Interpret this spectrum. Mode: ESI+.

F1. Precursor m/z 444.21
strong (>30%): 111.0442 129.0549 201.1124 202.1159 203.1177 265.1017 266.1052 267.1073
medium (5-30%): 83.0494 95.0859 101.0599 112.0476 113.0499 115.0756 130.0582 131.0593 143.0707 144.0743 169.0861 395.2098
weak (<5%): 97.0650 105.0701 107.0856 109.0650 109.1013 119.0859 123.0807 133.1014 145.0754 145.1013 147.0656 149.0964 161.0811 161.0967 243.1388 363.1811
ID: By mass alone: 143.0707 C7H11O3+, 129.0549 C6H9O3+, 115.0756 C6H11O2+, 111.0442 C6H7O2+, 101.0599 C5H9O2+, 95.0859 C7H11+, 83.0494 C5H7O+. No confident formula. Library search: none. It comes off at 599 s.

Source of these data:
Source given for the study: environmental samples
Acquired on: Q Exactive
Study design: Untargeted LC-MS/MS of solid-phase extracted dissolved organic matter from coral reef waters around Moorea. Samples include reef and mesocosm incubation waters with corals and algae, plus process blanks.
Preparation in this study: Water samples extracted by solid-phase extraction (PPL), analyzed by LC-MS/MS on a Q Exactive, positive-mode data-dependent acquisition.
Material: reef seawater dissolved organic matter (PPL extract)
Setting: coral reef, Moorea
Extract: solid-phase extraction (PPL)
Dataset: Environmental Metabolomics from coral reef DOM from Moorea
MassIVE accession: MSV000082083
